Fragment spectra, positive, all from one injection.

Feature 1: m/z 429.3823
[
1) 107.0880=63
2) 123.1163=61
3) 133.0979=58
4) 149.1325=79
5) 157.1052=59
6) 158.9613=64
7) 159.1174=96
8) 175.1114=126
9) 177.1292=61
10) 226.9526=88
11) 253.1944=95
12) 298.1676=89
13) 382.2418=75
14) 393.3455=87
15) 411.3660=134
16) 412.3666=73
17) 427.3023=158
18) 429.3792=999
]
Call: No formula scored well. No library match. Retention 20.1 min.

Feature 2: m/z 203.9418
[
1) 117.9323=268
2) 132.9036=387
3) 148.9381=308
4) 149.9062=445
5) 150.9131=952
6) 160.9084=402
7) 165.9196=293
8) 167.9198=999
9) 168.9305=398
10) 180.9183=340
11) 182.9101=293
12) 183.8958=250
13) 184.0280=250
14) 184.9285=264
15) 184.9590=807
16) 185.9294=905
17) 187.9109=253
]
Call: Neutral losses: H2O to 185.9294, 2 H2O to 167.9198. No formula scored well. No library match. Retention 16.4 min.

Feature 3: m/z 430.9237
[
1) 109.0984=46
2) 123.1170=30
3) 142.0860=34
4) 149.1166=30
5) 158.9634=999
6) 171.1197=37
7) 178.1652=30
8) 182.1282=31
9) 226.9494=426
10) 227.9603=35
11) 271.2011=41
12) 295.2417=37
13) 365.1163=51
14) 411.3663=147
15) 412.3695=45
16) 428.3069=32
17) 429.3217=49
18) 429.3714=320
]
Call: Reads as inorganic or metal-containing ion. A better scan would help confirm this. Retention 20.2 min.

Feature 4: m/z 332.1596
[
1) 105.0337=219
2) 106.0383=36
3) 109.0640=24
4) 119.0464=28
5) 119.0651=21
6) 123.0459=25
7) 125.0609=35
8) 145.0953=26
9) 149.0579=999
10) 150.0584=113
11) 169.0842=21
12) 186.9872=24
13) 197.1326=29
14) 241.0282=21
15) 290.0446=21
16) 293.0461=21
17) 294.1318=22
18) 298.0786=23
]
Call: Ion formula probably C16H27ClNO4+. The call may need more than this one scan. Retention 18.8 min.
Peaks:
- 105.0337 C7H5O+
- 149.0579 C9H9O2+
Chance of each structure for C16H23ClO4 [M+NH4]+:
- O=C(OCCOCCOCCCCCCl)c1ccccc1 (in silico): 0.12
- not listed: 0.88

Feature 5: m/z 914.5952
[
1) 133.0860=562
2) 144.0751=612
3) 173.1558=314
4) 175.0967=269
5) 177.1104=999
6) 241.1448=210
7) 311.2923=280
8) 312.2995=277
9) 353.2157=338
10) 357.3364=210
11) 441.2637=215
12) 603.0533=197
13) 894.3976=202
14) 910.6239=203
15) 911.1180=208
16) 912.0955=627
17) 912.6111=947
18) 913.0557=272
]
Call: By mass alone: 144.0751 C5H10N3O2+. No formula scored well. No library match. Retention 13.9 min.

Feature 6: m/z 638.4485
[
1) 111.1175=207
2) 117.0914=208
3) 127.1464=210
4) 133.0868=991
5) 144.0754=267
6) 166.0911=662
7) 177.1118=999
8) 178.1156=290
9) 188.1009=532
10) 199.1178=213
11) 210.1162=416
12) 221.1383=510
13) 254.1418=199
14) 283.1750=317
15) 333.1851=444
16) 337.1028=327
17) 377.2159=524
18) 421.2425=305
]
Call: By mass alone: 127.1464 C9H19+, 111.1175 C8H15+. No formula scored well. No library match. Retention 19.7 min.

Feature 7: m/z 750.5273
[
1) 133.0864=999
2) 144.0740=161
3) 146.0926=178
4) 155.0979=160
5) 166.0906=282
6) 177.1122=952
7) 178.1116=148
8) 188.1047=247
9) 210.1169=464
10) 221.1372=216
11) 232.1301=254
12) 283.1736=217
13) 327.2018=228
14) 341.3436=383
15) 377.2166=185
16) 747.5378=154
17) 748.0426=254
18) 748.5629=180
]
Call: Ranked ion formulas (unconfirmed): C39H77NO10P+ 0.13. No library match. Retention 19.1 min.

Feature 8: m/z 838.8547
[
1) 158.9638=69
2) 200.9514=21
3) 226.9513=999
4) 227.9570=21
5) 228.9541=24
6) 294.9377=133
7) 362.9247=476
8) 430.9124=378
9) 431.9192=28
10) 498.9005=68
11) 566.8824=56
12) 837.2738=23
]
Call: Probably not a sample metabolite as such: salt cluster ion, C12H8O20F6Na11+. Retention 20.3 min.

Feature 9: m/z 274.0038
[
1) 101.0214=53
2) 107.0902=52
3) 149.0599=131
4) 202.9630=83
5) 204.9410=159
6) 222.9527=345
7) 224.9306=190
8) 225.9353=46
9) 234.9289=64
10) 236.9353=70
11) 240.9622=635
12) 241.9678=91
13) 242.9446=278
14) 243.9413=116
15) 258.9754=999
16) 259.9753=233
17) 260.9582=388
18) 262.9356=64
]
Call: Reads as inorganic or metal-containing ion. Retention 18.0 min.

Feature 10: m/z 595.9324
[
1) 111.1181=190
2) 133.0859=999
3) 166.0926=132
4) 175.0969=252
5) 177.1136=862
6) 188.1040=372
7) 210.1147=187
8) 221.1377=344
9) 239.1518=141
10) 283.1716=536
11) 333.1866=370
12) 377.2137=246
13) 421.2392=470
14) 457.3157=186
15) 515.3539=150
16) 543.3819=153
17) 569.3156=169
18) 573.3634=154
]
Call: By mass alone: 111.1181 C8H15+. No formula scored well. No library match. Retention 14.3 min.

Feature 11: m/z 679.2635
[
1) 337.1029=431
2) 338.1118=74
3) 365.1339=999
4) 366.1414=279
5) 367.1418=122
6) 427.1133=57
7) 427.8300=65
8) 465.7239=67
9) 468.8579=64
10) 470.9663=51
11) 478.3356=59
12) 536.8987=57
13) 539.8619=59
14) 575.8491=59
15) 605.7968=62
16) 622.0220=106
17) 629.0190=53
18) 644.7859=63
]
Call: Ranked ion formulas (unconfirmed): C33H43O15+ 0.14. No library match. Retention 20.8 min.

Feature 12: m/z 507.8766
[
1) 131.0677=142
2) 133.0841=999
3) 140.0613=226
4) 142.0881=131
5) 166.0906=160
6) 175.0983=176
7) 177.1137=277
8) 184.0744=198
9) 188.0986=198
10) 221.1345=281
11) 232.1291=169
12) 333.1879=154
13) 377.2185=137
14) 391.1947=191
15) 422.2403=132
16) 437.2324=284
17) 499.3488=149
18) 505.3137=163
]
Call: By mass alone: 142.0881 C7H12NO2+. No formula scored well. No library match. Retention 14.3 min.

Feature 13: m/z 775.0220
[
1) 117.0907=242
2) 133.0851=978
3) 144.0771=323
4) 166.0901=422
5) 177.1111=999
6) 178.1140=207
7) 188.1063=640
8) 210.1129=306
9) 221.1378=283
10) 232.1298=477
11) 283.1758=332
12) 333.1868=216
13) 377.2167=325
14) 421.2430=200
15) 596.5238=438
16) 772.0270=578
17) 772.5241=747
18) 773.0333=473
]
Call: No formula scored well. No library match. Retention 19.3 min.

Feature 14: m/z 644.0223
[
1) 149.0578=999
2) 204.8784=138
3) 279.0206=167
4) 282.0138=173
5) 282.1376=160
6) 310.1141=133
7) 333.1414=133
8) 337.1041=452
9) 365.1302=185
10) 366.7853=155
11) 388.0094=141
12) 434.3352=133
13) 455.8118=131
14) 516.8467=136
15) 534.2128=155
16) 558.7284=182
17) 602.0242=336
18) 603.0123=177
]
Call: No formula scored well. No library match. Retention 15.8 min.

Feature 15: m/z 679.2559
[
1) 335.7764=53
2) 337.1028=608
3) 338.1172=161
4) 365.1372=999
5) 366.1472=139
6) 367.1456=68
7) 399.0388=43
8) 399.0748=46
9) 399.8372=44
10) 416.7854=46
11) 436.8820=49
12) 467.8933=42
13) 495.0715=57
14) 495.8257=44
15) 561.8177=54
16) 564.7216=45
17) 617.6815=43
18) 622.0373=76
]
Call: Ranked ion formulas (unconfirmed): C33H43O15+ 0.17; C40H39O10+ 0.17. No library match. Retention 16.1 min.

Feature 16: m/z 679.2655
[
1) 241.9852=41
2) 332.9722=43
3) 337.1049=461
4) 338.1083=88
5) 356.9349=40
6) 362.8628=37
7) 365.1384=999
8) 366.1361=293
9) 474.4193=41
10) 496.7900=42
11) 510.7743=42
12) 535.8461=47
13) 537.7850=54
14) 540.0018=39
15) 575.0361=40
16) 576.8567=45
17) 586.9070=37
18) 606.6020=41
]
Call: Ranked ion formulas (unconfirmed): C33H43O15+ 0.09. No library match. Retention 16.1 min.

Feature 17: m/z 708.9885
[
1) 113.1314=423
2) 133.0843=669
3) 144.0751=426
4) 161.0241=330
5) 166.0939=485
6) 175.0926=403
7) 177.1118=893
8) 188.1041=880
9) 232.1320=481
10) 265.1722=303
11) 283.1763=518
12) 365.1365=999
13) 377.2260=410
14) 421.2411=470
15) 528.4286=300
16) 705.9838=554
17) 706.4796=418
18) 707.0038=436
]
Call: By mass alone: 144.0751 C5H10N3O2+, 113.1314 C8H17+. No formula scored well. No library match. Retention 19.1 min.

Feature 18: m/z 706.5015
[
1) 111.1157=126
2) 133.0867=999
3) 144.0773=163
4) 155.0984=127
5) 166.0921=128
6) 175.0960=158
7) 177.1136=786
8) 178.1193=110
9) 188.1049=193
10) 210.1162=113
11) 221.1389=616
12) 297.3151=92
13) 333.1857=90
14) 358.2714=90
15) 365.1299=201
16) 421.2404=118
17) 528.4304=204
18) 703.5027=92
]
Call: By mass alone: 111.1157 C8H15+. Ranked ion formulas (unconfirmed): C37H73NO9P+ 0.18. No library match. Retention 19.0 min.

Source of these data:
Species named by the depositors: Colostethus panamansis
Acquired on: maXis
Extract: ethyl acetate
Medium: R2A broth
Setting: ventral skin
Data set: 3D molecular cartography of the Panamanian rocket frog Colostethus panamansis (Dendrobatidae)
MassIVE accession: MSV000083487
